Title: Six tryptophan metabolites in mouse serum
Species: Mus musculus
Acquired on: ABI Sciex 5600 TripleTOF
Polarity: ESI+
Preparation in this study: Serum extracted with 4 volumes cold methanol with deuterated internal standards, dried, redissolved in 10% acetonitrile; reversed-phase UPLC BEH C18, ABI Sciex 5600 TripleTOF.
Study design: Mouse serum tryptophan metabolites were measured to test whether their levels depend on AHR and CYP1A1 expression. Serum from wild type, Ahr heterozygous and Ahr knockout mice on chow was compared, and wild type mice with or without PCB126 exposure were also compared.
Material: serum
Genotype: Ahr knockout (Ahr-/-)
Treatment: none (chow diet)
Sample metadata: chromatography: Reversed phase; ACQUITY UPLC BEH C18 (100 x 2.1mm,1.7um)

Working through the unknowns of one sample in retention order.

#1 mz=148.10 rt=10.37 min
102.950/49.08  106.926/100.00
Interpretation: Reads as inorganic or metal-containing ion. A better scan would help confirm this. Estimated probability 0.78.

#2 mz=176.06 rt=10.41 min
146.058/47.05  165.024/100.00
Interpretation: Reads as inorganic or metal-containing ion. A better scan would help confirm this. Estimated probability 0.78.

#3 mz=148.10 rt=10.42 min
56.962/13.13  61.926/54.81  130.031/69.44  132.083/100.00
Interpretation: Reads as inorganic or metal-containing ion. A better scan would help confirm this. Estimated probability 0.78.

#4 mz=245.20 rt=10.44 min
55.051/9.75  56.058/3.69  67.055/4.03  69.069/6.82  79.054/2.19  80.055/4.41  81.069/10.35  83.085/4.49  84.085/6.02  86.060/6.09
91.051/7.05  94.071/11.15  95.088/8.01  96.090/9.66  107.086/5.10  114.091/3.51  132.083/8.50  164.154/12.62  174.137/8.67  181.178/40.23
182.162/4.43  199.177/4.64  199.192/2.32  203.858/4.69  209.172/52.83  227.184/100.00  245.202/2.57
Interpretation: Reads as inorganic or metal-containing ion. A better scan would help confirm this. Estimated probability 0.78. The spectrum may be mixed.

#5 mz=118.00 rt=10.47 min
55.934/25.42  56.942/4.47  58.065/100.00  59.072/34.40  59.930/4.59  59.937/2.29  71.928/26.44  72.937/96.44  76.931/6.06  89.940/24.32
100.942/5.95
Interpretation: Reads as inorganic or metal-containing ion. Estimated probability 0.80.

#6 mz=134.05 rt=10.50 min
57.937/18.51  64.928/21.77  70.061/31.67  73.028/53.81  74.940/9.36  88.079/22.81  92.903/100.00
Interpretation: Reads as inorganic or metal-containing ion. A better scan would help confirm this. Estimated probability 0.78.

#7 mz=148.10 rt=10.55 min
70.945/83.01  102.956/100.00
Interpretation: Reads as inorganic or metal-containing ion. A better scan would help confirm this. Estimated probability 0.78.

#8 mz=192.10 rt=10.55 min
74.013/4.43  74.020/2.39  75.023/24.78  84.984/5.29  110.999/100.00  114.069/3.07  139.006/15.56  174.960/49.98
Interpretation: Reads as inorganic or metal-containing ion. A better scan would help confirm this. Estimated probability 0.78.

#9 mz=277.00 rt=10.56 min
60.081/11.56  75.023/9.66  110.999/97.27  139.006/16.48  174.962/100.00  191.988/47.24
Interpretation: Fragments with one fitting formula: 60.081 C3H10N+. No formula scored well. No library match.

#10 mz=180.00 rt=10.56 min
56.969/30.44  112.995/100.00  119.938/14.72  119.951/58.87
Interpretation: Reads as inorganic or metal-containing ion. Estimated probability 0.80.

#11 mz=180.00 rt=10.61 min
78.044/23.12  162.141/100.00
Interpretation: Reads as inorganic or metal-containing ion. A better scan would help confirm this. Estimated probability 0.78.

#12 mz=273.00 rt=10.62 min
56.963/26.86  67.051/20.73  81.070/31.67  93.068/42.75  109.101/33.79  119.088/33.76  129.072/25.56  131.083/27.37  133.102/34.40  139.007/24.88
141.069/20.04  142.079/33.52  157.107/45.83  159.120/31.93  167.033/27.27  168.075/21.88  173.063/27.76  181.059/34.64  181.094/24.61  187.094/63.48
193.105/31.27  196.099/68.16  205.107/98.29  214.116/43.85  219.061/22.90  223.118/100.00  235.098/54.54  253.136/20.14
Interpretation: No formula scored well. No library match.

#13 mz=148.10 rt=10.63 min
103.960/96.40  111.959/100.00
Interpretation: Reads as inorganic or metal-containing ion. A better scan would help confirm this. Estimated probability 0.77.

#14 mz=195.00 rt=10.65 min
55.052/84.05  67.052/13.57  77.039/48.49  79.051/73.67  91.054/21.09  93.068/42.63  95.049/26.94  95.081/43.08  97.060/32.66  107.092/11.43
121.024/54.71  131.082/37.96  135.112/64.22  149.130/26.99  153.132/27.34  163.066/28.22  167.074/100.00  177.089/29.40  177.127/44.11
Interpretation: No formula scored well. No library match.

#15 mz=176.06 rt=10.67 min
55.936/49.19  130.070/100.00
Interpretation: Reads as inorganic or metal-containing ion. A better scan would help confirm this. Estimated probability 0.78.

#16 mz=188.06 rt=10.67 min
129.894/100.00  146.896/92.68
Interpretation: Reads as inorganic or metal-containing ion. A better scan would help confirm this. Estimated probability 0.78.

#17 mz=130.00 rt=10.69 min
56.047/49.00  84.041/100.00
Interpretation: Reads as inorganic or metal-containing ion. A better scan would help confirm this. Estimated probability 0.78.

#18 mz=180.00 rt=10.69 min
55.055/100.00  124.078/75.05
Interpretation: Reads as inorganic or metal-containing ion. A better scan would help confirm this. Estimated probability 0.78.

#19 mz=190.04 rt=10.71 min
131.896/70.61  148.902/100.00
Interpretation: Reads as inorganic or metal-containing ion. A better scan would help confirm this. Estimated probability 0.78.
